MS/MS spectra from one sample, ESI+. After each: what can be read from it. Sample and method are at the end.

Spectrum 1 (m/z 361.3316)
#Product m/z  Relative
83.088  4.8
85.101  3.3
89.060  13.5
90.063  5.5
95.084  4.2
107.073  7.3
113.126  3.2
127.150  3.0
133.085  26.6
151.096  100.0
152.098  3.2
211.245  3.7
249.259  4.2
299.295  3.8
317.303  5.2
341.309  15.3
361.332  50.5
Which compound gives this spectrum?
Ion C21H45O4+, likely [M+H]+ of C21H44O4; structure open. This scan alone may not settle the call. Retention time: 467 s.
Fragment ions: 95.084 C7H11+; 151.096 C6H15O4+; 317.303 C19H41O3+ (C2H4O lost); 361.332 precursor
Candidates for C21H44O4 [M+H]+, with the chance of each: 2-[2-(2-pentadecoxyethoxy)ethoxy]ethanol, CCCCCCCCCCCCCCCOCCOCCOCCO 0.36; 2-[2-[2-(2-methyltetradecan-3-yloxy)ethoxy]ethoxy]ethanol, CCCCCCCCCCCC(OCCOCCOCCO)C(C)C 0.04; 1-[2-[2-(2-heptoxyethoxy)ethoxy]ethoxy]octane, CCCCCCCCOCCOCCOCCOCCCCCCC 0.03; 1-[2-[2-(2-pentoxyethoxy)ethoxy]ethoxy]decane, CCCCCCCCCCOCCOCCOCCOCCCCC 0.03; something else 0.54

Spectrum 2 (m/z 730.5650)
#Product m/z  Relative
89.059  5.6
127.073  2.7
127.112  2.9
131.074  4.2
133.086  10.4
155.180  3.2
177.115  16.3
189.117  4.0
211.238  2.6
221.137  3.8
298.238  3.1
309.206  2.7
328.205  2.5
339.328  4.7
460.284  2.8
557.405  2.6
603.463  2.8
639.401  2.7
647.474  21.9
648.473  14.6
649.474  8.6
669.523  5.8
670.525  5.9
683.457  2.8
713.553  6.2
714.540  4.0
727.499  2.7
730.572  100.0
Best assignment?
Best ion formula, uncertain: C37H80NO12+. This scan alone may not settle the call. Retention time: 456 s.

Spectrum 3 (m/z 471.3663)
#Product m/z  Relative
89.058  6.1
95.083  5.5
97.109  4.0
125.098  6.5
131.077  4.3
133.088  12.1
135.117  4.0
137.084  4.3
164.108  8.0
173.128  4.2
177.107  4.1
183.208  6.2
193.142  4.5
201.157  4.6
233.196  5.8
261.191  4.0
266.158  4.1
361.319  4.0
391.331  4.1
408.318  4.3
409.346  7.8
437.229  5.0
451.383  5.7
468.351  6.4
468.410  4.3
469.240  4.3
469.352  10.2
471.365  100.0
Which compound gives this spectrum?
Best ion formula, uncertain: C27H51O6+. This scan alone may not settle the call. Retention time: 467 s.

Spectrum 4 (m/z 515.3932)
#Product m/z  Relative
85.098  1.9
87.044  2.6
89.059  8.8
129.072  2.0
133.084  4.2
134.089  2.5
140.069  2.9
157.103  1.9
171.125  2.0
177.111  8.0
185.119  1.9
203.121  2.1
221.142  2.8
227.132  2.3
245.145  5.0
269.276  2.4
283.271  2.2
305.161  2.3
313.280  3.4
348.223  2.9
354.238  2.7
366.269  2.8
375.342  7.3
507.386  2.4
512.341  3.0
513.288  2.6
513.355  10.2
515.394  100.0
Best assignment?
Best ion formula, uncertain: C27H56NaO7+. This ion alone may not settle the call. Retention time: 465 s.

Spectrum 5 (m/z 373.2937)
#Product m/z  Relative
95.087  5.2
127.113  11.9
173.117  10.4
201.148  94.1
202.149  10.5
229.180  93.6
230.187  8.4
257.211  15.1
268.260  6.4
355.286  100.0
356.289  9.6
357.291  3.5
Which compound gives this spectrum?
Best ion formula, uncertain: C21H41O5+. Retention time: 457 s.
Fragment ions: 127.113 C8H15O+; 173.117 C9H17O3+; 201.148 C11H21O3+ (C10H20O2 lost); 229.180 C13H25O3+ (C8H16O2 lost); 257.211 C15H29O3+ (C6H12O2 lost); 355.286 C21H39O4+ (H2O lost)

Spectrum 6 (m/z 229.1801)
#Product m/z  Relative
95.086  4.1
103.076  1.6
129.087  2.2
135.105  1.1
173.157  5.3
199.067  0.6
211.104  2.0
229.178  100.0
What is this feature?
Best ion formula, uncertain: C13H25O3+. Retention time: 459 s.

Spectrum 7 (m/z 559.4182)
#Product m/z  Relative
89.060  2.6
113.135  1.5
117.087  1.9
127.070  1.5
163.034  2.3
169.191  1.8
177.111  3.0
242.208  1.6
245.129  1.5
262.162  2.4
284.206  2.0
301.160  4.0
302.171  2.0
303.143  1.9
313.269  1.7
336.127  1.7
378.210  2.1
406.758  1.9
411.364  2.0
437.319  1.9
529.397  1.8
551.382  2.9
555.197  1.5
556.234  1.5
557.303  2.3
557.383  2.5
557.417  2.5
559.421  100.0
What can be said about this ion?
The ion is C29H60NaO8+. This ion alone may not settle the call. Retention time: 464 s.

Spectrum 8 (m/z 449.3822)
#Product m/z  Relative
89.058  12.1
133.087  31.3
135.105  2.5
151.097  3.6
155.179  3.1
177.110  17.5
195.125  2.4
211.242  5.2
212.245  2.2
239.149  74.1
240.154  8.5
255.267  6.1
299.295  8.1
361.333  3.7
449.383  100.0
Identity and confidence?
Tentatively CCCCCCCCCCCCCCCOCCOCCOCCOCCOCCO or a related isomer (C25H52O6, [M+H]+). Likely class: Organooxygen compounds. Retention time: 462 s.
Fragment ions: 151.097 C6H15O4+; 155.179 C11H23+; 211.242 C15H31+; 239.149 C10H23O6+; 255.267 C17H35O+ (C8H18O5 lost); 299.295 C19H39O2+ (C6H14O4 lost); 361.333 C21H45O4+ (C4H8O2 lost); 449.383 precursor
Candidates for C25H52O6 [M+H]+, with the chance of each: CCCCCCCCCCCCCCCOCCOCCOCCOCCOCCO 0.56; something else 0.44

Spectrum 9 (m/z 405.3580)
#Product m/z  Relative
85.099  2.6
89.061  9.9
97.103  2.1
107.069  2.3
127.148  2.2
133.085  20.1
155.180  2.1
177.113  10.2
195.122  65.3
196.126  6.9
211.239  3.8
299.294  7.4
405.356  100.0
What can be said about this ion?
Tentatively 2-[2-[2-(2-pentadecoxyethoxy)ethoxy]ethoxy]ethanol, CCCCCCCCCCCCCCCOCCOCCOCCOCCO or a related isomer (C23H48O5, [M+H]+). Retention time: 465 s.
Fragment ions: 195.122 C8H19O5+; 299.294 C19H39O2+ (C4H10O3 lost); 405.356 precursor
Candidates for C23H48O5 [M+H]+, with the chance of each: 2-[2-[2-(2-pentadecoxyethoxy)ethoxy]ethoxy]ethanol, CCCCCCCCCCCCCCCOCCOCCOCCOCCO 0.65; something else 0.35

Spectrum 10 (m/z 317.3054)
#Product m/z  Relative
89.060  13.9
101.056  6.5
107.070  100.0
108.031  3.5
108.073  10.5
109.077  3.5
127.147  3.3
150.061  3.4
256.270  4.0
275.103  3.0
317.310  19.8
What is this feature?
Best ion formula, uncertain: C19H41O3+. This scan alone may not settle the call. Retention time: 467 s.
Fragment ions: 107.070 C4H11O3+
Candidates for C19H40O3 [M+H]+, with the chance of each: 2-methoxy-3-pentadecoxypropan-1-ol, CCCCCCCCCCCCCCCOCC(CO)OC 0.09; 2-(2-pentadecoxyethoxy)ethanol, CCCCCCCCCCCCCCCOCCOCCO 0.05; something else 0.86

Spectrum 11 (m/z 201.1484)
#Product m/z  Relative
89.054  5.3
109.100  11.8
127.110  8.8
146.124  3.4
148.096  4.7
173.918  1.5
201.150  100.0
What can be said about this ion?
Best ion formula, uncertain: C11H21O3+. Retention time: 457 s.

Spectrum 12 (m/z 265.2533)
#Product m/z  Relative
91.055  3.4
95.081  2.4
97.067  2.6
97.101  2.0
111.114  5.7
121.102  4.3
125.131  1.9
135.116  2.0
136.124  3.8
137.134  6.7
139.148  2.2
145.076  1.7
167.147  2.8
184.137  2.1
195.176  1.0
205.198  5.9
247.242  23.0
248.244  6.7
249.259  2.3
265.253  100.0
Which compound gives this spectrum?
The ion is C18H33O+. Retention time: 467 s.

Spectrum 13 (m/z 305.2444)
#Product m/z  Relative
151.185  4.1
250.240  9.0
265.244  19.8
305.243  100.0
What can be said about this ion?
The ion is C18H34NaO2+. This ion alone may not settle the call. Retention time: 468 s.

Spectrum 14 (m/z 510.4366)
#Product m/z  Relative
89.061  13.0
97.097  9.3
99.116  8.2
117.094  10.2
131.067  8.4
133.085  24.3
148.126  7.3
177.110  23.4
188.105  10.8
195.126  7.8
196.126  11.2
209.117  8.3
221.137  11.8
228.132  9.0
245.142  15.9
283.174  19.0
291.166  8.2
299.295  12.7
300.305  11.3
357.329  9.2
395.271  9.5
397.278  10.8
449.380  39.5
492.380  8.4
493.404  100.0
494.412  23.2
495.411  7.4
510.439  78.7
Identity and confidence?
The ion is C27H60NO7+. This ion alone may not settle the call. Retention time: 464 s.

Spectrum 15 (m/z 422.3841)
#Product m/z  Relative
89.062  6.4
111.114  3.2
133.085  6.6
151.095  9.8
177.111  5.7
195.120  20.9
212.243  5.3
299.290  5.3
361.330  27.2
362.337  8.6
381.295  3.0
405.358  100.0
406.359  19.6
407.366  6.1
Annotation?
Best ion formula, uncertain: C23H52NO5+. This scan alone may not settle the call. Retention time: 466 s.
Fragment ions: 361.330 C21H45O4+ (C2H7NO lost); 405.358 C23H49O5+ (NH3 lost)
Candidates for C23H48O5 [M+NH4]+, with the chance of each: 2-[2-[2-(2-pentadecoxyethoxy)ethoxy]ethoxy]ethanol, CCCCCCCCCCCCCCCOCCOCCOCCOCCO 0.24; something else 0.76

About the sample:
Organism or sample type: Homo sapiens
Mass spectrometer: maXis
Preparation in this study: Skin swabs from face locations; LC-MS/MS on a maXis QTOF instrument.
This injection: treatment: Colgate facial cleanser; time: day 14, 24 hours after use; material: facial skin swab
Title: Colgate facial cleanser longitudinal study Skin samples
